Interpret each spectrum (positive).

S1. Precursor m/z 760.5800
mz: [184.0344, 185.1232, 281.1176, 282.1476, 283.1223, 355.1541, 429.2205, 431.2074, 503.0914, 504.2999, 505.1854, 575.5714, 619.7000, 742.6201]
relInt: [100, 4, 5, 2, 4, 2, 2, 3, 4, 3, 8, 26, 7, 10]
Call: Tentative composition C42H83NO8P+. Observed at 2126 s.

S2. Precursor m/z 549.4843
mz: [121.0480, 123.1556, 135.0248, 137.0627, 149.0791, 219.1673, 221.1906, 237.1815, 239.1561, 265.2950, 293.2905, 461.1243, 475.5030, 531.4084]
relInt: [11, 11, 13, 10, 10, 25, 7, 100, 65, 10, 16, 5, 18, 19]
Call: Ion formula C35H65O4+; adduct and structure open. This scan alone may not settle the call. Observed at 2187 s.

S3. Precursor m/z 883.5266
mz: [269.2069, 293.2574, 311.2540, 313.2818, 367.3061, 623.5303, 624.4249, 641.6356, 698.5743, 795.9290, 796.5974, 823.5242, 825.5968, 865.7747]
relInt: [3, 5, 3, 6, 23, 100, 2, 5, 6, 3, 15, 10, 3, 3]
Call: Probably PI 38:6, C47H79O13P, as [M+H]+. This scan alone may not settle the call. Estimated probability 0.90. Observed at 2102 s.

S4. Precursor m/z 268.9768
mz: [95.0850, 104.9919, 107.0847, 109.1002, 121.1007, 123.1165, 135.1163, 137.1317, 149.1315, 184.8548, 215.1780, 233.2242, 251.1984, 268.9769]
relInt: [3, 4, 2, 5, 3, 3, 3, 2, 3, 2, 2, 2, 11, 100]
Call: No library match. Formula: undetermined. Observed at 2160 s.

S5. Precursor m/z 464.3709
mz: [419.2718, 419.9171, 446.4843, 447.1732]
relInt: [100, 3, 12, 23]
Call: Tentative composition C28H50NO4+. This scan alone may not settle the call. Much of the strong signal is not assigned to this ion. Observed at 2136 s.

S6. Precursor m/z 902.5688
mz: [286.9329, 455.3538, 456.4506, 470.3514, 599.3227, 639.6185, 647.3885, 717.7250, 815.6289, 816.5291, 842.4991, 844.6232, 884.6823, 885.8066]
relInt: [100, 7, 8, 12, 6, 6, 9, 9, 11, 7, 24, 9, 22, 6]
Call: Tentative composition C47H85NO13P+. Observed at 2229 s.

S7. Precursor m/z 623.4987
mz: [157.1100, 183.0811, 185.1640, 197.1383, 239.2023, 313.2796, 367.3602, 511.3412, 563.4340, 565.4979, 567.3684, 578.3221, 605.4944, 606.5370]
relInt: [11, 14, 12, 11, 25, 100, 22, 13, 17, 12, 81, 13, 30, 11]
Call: Ion formula C41H67O4+; adduct and structure open. This scan alone may not settle the call. Much of the strong signal is not assigned to this ion. Observed at 2282 s.

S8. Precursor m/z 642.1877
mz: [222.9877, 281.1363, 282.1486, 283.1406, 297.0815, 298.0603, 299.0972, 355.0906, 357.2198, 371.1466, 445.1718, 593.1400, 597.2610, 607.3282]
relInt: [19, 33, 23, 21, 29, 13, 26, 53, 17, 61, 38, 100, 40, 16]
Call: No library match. Ranked ion formulas (unconfirmed): C30H32N3O13+, score 0.11. Observed at 2208 s.

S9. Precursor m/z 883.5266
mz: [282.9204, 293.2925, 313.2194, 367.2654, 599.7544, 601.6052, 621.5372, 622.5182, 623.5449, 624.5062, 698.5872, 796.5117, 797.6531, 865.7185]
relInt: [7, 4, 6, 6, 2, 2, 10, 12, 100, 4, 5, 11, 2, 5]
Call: Tentative composition C47H80O13P+. This scan alone may not settle the call. Observed at 2163 s.

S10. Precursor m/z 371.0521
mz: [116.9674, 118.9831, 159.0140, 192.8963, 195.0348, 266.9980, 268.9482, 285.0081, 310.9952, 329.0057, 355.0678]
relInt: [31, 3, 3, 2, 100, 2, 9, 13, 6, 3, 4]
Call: Reads as metal adduct ion. Estimated probability 0.78. Observed at 2252 s.

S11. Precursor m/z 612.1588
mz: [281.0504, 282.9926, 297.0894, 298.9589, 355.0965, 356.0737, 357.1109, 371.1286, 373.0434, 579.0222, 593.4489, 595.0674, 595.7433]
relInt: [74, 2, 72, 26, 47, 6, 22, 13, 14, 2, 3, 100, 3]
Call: Reads as siloxane background ion. This scan alone may not settle the call. Estimated probability 0.93. Observed at 2256 s.

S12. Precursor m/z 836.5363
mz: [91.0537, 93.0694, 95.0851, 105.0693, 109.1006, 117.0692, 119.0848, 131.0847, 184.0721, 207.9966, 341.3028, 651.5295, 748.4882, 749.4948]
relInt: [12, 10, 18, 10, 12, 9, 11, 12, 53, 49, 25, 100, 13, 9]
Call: Ion formula C46H79NO10P+; adduct and structure open. Class: Glycerophospholipids. Estimated probability 1.00. Observed at 2249 s.
Annotated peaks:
- 748.4882 C42H71NO8P+ (C4H8O2 lost)
- 341.3028 C21H41O3+
- 184.0721 C5H15NO4P+
- 131.0847 C10H11+
- 119.0848 C9H11+
- 117.0692 C9H9+
- 109.1006 C8H13+
- 105.0693 C8H9+
- 95.0851 C7H11+
- 93.0694 C7H9+
- 91.0537 C7H7+

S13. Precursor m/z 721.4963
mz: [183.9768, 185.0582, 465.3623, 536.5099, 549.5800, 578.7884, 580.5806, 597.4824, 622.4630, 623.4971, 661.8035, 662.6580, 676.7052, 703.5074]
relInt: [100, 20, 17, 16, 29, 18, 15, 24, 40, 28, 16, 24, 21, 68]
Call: Tentative composition C38H74O10P+. Observed at 2249 s.

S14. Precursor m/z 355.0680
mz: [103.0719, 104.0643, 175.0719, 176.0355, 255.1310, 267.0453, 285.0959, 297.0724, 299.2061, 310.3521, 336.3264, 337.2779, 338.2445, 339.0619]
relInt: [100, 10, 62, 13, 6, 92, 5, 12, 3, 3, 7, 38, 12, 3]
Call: Reads as siloxane background ion. This scan alone may not settle the call. Estimated probability 0.93. Observed at 2184 s.

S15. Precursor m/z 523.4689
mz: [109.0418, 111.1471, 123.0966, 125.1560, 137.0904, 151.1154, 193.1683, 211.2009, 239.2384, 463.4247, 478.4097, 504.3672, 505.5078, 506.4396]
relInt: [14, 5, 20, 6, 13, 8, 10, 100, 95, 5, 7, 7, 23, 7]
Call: Ion formula C33H63O4+; adduct and structure open. This scan alone may not settle the call. Observed at 2182 s.

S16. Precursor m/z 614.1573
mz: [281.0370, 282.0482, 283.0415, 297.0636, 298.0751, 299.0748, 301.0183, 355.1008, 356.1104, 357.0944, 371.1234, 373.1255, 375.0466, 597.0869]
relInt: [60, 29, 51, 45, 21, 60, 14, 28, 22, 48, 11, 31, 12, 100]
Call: Reads as siloxane background ion. This scan alone may not settle the call. Estimated probability 0.93. Observed at 2278 s.

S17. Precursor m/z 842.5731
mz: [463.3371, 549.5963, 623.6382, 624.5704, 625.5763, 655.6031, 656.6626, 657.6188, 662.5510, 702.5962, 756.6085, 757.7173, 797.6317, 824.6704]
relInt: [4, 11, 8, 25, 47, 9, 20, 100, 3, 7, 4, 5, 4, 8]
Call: Tentative composition C46H83NO10P+. What was isolated is the M+2 isotope of that ion. Observed at 2200 s.

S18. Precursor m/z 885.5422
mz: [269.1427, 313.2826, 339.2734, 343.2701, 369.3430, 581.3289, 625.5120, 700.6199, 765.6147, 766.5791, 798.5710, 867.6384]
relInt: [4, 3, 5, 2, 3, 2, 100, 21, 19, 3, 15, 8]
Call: Probably PI 38:5, C47H81O13P, as [M+H]+. Estimated probability 0.76. Observed at 2254 s.
Annotated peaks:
- 625.5120 C34H74O7P+

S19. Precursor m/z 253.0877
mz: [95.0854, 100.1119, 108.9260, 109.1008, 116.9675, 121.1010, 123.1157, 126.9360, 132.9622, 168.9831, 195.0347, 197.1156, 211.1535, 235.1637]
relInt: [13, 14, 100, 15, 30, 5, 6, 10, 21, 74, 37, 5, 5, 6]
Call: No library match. Formula: undetermined. Small ions: 123.1157 C9H15+, 109.1008 C8H13+, 95.0854 C7H11+. Observed at 2099 s.

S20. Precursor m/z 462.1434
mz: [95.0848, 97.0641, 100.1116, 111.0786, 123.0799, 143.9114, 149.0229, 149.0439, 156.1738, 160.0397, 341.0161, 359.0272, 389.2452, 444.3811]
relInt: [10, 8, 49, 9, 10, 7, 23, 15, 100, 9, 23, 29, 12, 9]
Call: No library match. Formula: undetermined. Small ions: 156.1738 C10H22N+, 149.0439 C5H9O5+, 123.0799 C8H11O+, 100.1116 C6H14N+, 95.0848 C7H11+. Observed at 2238 s.

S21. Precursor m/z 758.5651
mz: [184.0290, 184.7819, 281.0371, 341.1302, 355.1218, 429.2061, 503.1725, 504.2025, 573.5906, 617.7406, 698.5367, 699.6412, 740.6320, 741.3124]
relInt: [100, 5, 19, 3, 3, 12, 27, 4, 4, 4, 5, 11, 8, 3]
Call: Tentative composition C42H81NO8P+. Estimated probability 0.58. Observed at 2124 s.

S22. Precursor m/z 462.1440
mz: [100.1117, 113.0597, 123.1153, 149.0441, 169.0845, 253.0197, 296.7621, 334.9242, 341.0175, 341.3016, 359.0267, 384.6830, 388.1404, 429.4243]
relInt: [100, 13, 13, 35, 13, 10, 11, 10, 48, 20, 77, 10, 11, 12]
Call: Reads as siloxane background ion. Estimated probability 0.95. Observed at 2110 s.

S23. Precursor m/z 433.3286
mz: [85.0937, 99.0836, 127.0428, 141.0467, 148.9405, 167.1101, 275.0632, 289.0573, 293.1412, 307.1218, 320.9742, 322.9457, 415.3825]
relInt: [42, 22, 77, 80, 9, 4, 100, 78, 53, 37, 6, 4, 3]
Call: Tentative composition C27H45O4+. This scan alone may not settle the call. Much of the strong signal is not assigned to this ion. Observed at 2088 s.

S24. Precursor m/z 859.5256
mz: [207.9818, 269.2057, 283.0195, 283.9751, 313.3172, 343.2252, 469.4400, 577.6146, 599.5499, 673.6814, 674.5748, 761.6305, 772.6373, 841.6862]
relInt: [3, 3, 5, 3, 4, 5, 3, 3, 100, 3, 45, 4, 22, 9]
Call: Tentatively the lipid PI 34:1 (C43H81O13P, [M+Na]+). Estimated probability 0.56. Observed at 2245 s.
Annotated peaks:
- 343.2252 C22H31O3+

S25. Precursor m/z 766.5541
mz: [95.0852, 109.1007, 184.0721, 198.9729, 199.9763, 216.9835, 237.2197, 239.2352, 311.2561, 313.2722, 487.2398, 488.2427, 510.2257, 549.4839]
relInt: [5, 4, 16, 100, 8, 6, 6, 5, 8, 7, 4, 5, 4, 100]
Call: Tentative composition C40H81NO10P+. Estimated probability 0.54. Observed at 2250 s.
Annotated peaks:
- 549.4839 C35H65O4+
- 313.2722 C19H37O3+
- 311.2561 C19H35O3+
- 239.2352 C16H31O+
- 237.2197 C16H29O+
- 184.0721 C5H15NO4P+
- 109.1007 C8H13+
- 95.0852 C7H11+

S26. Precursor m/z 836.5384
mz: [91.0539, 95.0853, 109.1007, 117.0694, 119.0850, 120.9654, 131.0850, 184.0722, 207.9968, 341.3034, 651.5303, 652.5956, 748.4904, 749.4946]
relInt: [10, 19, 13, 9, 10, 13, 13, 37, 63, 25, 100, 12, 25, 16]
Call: Ion formula C46H79NO10P+; adduct and structure open. Estimated probability 1.00. Observed at 2113 s.
Annotated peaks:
- 748.4904 C42H71NO8P+ (C4H8O2 lost)
- 341.3034 C21H41O3+
- 184.0722 C5H15NO4P+
- 131.0850 C10H11+
- 119.0850 C9H11+
- 117.0694 C9H9+
- 109.1007 C8H13+
- 95.0853 C7H11+
- 91.0539 C7H7+

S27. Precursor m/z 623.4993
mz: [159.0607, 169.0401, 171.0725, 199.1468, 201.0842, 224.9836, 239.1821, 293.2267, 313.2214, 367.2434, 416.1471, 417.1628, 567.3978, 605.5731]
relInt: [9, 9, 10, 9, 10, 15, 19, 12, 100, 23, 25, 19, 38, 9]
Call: Ion formula C41H67O4+; adduct and structure open. This scan alone may not settle the call. Much of the strong signal is not assigned to this ion. Observed at 2209 s.

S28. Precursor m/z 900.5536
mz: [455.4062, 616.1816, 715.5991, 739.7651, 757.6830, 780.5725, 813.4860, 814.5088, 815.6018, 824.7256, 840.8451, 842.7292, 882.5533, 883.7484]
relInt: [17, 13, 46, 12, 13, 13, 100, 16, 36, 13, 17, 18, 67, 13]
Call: Tentative composition C47H83NO13P+. This ion alone may not settle the call. Observed at 2152 s.

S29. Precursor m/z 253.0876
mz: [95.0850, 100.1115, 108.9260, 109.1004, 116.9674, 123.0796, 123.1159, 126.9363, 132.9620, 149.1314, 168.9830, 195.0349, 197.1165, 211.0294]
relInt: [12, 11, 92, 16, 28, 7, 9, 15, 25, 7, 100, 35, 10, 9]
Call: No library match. Formula: undetermined. Small ions: 149.1314 C11H17+, 123.1159 C9H15+, 109.1004 C8H13+, 95.0850 C7H11+. Observed at 2161 s.

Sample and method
Species: Mus musculus
Instrument: LTQ Orbitrap Velos Pro
Material: lung
Method: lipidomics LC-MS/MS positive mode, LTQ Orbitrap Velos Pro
Time: 1 days
Study: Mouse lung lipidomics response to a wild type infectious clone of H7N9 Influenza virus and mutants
